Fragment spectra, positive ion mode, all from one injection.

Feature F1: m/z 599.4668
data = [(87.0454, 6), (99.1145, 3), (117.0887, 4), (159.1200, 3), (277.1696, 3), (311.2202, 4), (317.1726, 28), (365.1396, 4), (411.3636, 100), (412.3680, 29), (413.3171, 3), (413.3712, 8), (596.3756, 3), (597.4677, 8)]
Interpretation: Ion formula probably C38H63O5+. A better scan would help confirm this. Confidence 0.71. Elutes at 9.2 min.
Annotated peaks: m/z 411.3636 C29H47O+

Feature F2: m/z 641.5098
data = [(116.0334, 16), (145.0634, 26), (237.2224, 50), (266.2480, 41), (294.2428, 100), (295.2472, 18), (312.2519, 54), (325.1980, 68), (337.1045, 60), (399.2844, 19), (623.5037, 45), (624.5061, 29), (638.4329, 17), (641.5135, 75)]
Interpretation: Likely formula C36H68N2O7 ([M+H]+, ion C36H69N2O7+). Class: Carboxylic acids and derivatives. Confidence 0.78. Elutes at 9.2 min.
Annotated peaks: m/z 641.5135 precursor; m/z 624.5061 C36H68N2O6+•; m/z 399.2844 C21H39N2O5+; m/z 325.1980 C13H29N2O7+; m/z 312.2519 C18H34NO3+; m/z 294.2428 C18H32NO2+; m/z 266.2480 C17H32NO+; m/z 237.2224 C16H29O+; m/z 116.0334 C4H6NO3+
Structure candidates for C36H68N2O7 [M+H]+, most likely first: CC(C)CCCCCCCCCCCC(=O)OC(CCCCCCCCCCC(C)C)CC(=O)NCC(=O)NC(CO)C(=O)O, p=0.38; Topostin D (D640), CCCCCCCCCCCCCC(CC(=O)NCC(=O)NC(CO)C(=O)O)OC(=O)CCCCCCCCCCCC(C)C, p=0.20; NAGlySer 15:0/16:0, CCCCCCCCCCCCCCC(=O)OC(CCCCCCCC)CCCCCCC(=O)NCC(=O)NC(CO)C(=O)O, p=0.11; none of these, p=0.31

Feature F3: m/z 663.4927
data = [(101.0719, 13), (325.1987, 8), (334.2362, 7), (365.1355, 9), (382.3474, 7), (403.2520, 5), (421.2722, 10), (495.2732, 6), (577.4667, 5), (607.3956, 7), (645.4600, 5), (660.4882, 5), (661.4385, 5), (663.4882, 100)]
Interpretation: Ion formula probably C36H68N2NaO7+. A better scan would help confirm this. Elutes at 9.2 min.

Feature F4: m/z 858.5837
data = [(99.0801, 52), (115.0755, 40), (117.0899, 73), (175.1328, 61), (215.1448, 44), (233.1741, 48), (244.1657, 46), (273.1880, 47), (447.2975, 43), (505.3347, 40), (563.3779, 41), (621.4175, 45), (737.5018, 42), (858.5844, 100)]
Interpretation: Small ions: 115.0755 C6H11O2+. No formula scored well. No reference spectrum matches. Elutes at 9.2 min.

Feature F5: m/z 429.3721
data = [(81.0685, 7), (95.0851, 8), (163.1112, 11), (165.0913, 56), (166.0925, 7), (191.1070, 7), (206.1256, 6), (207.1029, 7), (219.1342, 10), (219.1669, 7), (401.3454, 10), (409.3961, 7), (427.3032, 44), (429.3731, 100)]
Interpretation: Ion formula C29H49O2+; adduct and structure open. Elutes at 9.2 min.

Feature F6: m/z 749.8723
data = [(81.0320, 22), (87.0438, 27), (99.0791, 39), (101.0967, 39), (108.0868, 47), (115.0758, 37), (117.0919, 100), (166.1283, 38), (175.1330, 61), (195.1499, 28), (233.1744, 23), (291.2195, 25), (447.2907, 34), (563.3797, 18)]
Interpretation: Small ions: 117.0919 C6H13O2+, 115.0758 C6H11O2+, 101.0967 C6H13O+, 87.0438 C4H7O2+. No formula scored well. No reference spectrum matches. Elutes at 9.2 min.

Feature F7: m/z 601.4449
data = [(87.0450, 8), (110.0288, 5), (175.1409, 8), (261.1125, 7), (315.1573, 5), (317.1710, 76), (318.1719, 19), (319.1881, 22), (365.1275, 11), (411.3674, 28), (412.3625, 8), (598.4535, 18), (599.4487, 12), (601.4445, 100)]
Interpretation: Ion formula probably C37H61O6+. A better scan would help confirm this. Elutes at 9.2 min.

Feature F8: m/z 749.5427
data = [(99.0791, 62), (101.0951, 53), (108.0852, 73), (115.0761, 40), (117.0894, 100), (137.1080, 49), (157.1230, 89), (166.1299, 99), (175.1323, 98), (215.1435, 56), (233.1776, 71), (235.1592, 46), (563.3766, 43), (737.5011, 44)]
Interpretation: Small ions: 157.1230 C9H17O2+, 137.1080 C8H13N2+, 115.0761 C6H11O2+. No formula scored well. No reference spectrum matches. Elutes at 9.2 min.

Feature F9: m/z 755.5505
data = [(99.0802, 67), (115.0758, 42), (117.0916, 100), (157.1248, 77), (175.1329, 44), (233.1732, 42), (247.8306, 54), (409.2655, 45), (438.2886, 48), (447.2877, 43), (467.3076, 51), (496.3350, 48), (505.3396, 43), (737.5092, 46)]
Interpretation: Small ions: 117.0916 C6H13O2+, 115.0758 C6H11O2+. No formula scored well. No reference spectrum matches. Elutes at 9.2 min.

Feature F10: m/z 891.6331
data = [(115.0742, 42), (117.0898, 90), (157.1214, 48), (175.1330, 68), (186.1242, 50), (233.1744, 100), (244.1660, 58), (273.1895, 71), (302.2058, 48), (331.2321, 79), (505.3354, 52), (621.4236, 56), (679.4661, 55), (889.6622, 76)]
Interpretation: No formula scored well. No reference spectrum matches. Elutes at 9.3 min.

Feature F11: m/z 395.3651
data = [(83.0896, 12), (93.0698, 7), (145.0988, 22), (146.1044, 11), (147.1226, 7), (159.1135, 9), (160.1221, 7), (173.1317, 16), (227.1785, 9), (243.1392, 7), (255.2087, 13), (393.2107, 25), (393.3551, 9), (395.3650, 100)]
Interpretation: Ion formula probably C29H47+. A better scan would help confirm this. Elutes at 9.3 min.

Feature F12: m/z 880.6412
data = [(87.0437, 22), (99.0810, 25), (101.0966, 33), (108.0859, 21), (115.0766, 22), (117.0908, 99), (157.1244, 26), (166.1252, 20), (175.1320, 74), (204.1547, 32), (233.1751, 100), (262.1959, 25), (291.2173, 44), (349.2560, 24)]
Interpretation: Small ions: 101.0966 C6H13O+, 99.0810 C6H11O+, 87.0437 C4H7O2+. No formula scored well. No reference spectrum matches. Elutes at 9.3 min.

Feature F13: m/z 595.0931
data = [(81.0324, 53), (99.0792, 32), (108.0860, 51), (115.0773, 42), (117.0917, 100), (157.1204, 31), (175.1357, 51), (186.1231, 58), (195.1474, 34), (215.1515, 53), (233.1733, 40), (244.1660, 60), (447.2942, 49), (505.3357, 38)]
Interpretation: Small ions: 117.0917 C6H13O2+. No formula scored well. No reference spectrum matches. Elutes at 9.3 min.

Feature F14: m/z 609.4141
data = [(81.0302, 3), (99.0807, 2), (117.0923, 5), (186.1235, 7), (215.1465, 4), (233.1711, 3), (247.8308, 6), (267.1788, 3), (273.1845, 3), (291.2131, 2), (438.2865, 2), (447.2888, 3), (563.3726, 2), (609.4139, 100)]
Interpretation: Neutral losses: C2H6O to 563.3726. Small ions: 99.0807 C6H11O+. No formula scored well. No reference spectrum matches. Elutes at 9.3 min.

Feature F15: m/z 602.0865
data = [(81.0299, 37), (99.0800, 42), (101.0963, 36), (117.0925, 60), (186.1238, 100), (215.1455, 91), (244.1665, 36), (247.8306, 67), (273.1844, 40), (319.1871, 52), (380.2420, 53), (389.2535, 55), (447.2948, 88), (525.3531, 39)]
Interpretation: Small ions: 101.0963 C6H13O+. No formula scored well. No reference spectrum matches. Elutes at 9.3 min.

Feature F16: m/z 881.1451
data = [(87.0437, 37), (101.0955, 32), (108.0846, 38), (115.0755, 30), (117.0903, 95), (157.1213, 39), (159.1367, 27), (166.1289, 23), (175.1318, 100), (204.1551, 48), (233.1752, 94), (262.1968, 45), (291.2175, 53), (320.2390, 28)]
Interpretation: Small ions: 115.0755 C6H11O2+, 87.0437 C4H7O2+. No formula scored well. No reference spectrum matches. Elutes at 9.3 min.

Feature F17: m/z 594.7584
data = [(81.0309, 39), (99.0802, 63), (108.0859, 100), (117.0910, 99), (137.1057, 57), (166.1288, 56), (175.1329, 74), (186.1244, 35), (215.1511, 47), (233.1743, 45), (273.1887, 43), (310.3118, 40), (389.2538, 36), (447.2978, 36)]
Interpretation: No formula scored well. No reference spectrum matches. Elutes at 9.4 min.

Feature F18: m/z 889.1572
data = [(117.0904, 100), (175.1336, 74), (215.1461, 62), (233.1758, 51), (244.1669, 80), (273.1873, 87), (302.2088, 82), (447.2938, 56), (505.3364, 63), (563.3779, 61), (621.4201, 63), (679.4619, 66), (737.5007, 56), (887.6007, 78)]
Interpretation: No formula scored well. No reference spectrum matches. Elutes at 9.4 min.

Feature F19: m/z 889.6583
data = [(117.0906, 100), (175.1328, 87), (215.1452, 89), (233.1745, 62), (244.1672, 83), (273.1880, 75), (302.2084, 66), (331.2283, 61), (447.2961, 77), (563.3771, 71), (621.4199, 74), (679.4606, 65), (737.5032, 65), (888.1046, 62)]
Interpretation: No formula scored well. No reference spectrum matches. Elutes at 9.4 min.

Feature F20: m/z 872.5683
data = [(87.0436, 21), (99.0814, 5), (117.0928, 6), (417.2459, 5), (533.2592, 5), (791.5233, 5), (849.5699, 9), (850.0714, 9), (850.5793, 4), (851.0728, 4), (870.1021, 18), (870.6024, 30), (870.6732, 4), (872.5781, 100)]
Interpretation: Small ions: 99.0814 C6H11O+, 87.0436 C4H7O2+. No formula scored well. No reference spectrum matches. Elutes at 9.4 min.

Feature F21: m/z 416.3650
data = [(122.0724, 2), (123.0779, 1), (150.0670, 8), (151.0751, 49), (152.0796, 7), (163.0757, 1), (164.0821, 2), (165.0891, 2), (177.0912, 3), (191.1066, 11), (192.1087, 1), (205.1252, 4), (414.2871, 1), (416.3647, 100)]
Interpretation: Ranked ion formulas (unconfirmed): C24H51NO2P+ 0.11. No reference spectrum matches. Elutes at 9.4 min.

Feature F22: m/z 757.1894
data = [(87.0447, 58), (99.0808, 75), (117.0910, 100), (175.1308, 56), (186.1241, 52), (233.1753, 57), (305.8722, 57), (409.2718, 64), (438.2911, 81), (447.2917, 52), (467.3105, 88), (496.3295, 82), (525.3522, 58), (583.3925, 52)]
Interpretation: Small ions: 99.0808 C6H11O+, 87.0447 C4H7O2+. No formula scored well. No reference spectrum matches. Elutes at 9.4 min.

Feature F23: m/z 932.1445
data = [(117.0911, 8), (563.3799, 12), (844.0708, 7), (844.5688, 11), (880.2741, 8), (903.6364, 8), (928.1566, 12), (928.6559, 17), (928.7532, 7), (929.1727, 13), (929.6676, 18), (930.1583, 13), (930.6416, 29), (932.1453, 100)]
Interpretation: Small ions: 117.0911 C6H13O2+. No formula scored well. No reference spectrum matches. Elutes at 9.4 min.

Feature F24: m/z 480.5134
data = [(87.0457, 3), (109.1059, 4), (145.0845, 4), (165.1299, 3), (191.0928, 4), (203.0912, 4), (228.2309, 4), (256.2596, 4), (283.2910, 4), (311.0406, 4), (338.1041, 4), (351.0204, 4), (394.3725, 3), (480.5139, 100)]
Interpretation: Ion formula probably C32H66NO+. A better scan would help confirm this. Elutes at 9.4 min.

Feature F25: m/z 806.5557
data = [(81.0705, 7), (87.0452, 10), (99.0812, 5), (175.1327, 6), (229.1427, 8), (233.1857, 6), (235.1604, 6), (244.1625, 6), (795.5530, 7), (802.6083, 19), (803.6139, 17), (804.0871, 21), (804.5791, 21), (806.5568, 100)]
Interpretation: Small ions: 99.0812 C6H11O+, 81.0705 C6H9+. No formula scored well. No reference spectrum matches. Elutes at 9.4 min.

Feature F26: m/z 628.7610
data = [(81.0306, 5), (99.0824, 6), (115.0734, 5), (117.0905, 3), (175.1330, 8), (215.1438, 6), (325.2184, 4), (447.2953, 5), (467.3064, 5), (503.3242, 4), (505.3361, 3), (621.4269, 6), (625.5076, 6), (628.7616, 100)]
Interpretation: Reads as inorganic or metal-containing ion. A better scan would help confirm this. Confidence 0.78. Elutes at 9.5 min.

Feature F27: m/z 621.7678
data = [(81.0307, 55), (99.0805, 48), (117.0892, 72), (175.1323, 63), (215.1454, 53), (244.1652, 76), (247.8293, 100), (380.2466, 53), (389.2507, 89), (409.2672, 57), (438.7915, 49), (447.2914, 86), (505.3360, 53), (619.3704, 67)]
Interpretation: Small ions: 99.0805 C6H11O+. No formula scored well. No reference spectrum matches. Elutes at 9.6 min.

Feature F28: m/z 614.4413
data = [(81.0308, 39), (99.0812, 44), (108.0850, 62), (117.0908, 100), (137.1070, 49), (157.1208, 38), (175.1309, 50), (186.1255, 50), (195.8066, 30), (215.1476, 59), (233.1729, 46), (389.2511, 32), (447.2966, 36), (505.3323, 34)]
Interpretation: Small ions: 137.1070 C8H13N2+, 99.0812 C6H11O+. No formula scored well. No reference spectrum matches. Elutes at 9.6 min.

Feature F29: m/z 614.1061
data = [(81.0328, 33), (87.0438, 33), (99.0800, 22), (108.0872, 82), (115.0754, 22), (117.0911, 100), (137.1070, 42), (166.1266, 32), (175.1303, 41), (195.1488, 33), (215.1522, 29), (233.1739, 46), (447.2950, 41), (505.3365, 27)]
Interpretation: Small ions: 137.1070 C8H13N2+, 87.0438 C4H7O2+. No formula scored well. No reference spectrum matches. Elutes at 9.6 min.

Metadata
Source: Homo sapiens
Mass spectrometer: maXis
Material: feces
Data set: Danone fermentation study
Accession: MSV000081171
